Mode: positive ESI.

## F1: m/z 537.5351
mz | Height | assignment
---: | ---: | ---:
537.5367 | 5 | C34H69N2O2+ precursor
535.3238 | 5 | 
300.3119 | 4 | 
299.3058 | 27 | C18H39N2O+
283.2825 | 26 | 
282.2791 | 100 | C18H36NO+
281.2943 | 12 | 
-> [M+H]+ of C34H68N2O2; a weak lead is N-[2-(hexadecanoylamino)ethyl]hexadecanamide, CCCCCCCCCCCCCCCC(=O)NCCNC(=O)CCCCCCCCCCCCCCC or something close to it. Class: Fatty Acyls. This scan alone may not settle the call. Retention 717 s.
Possible structures for C34H68N2O2 [M+H]+ (probability): N-[2-(hexadecanoylamino)ethyl]hexadecanamide, CCCCCCCCCCCCCCCC(=O)NCCNC(=O)CCCCCCCCCCCCCCC (67%); not listed (33%)

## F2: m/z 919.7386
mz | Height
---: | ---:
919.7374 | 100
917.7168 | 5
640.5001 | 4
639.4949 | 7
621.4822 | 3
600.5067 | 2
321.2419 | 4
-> Best ion formula, uncertain: C57H100NaO7+. This scan alone may not settle the call. Retention 768 s.

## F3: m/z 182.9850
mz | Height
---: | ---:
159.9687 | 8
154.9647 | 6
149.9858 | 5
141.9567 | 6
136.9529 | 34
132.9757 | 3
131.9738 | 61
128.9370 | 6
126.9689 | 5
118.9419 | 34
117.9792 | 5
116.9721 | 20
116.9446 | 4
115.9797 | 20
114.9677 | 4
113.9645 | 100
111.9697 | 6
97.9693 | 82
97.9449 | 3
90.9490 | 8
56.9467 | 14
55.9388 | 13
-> Likely inorganic or metal-containing ion. Retention 805 s.

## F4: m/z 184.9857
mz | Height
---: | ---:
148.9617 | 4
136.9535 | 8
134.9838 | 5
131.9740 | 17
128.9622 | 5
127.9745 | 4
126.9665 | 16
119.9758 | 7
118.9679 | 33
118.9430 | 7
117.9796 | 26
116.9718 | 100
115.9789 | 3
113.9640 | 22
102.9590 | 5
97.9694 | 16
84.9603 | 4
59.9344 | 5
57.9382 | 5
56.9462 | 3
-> Likely inorganic or metal-containing ion. Retention 795 s.

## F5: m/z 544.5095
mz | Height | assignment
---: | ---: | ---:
544.5098 | 90 | C36H66NO2+ precursor
138.0911 | 33 | C8H12NO+
122.0674 | 16 | 
121.0650 | 100 | C8H9O+
-> [M+H]+ of C36H65NO2; a weak lead is N-[2-(4-hydroxyphenyl)ethyl]octacosanamide, CCCCCCCCCCCCCCCCCCCCCCCCCCCC(=O)NCCc1ccc(O)cc1 or something close to it. Retention 723 s.
Possible structures for C36H65NO2 [M+H]+ (probability): N-[2-(4-hydroxyphenyl)ethyl]octacosanamide, CCCCCCCCCCCCCCCCCCCCCCCCCCCC(=O)NCCc1ccc(O)cc1 (56%); not listed (44%)

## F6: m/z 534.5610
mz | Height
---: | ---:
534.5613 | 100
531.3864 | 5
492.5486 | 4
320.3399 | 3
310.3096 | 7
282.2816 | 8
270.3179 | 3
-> Best ion formula, uncertain: C36H72NO+. Retention 739 s.

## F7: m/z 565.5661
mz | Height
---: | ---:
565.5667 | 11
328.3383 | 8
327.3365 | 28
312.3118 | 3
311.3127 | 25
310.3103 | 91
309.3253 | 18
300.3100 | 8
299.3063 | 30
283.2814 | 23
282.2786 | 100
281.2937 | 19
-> Ion formula C36H73N2O2+; adduct and structure open. This scan alone may not settle the call. Retention 784 s.

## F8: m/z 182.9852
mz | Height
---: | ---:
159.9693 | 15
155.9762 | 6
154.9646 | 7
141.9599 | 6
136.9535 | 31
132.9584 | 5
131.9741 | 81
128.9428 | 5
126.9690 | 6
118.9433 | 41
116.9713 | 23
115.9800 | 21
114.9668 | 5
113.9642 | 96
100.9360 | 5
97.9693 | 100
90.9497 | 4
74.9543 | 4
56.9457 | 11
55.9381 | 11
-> Likely inorganic or metal-containing ion. Retention 813 s.

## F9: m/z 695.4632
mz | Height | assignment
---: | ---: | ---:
695.4620 | 59 | C37H69NaO8P+ precursor
693.4521 | 8 | 
692.6179 | 5 | 
692.4800 | 5 | 
601.5120 | 5 | 
600.4962 | 6 | 
599.4937 | 21 | 
598.4860 | 36 | 
597.4854 | 100 | C37H66NaO4+
578.5248 | 5 | 
577.5174 | 30 | 
576.5117 | 24 | 
575.5014 | 76 | C35H68NaO4+
439.2327 | 5 | 
265.2555 | 6 | 
263.2407 | 7 | 
239.2327 | 8 | 
120.9659 | 31 | 
109.1010 | 5 | C8H13+
95.0871 | 5 | 
81.0700 | 5 | C6H9+
-> Likely formula C37H69O8P ([M+Na]+, ion C37H69NaO8P+). Class: Glycerophospholipids. Retention 784 s.

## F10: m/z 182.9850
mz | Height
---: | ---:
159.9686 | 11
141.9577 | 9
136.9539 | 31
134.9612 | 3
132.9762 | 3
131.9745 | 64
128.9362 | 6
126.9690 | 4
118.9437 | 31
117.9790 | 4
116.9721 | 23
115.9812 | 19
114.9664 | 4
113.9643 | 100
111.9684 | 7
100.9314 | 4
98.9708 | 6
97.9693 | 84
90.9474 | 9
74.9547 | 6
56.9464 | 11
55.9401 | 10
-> Likely inorganic or metal-containing ion. Retention 811 s.

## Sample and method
Source given for the study: food metagenome
Acquired on: maXis
Method: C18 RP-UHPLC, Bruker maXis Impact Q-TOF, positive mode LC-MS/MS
Material: food and beverage
Extract: ethanol
Study: Global Foodomics dataset 3500
MassIVE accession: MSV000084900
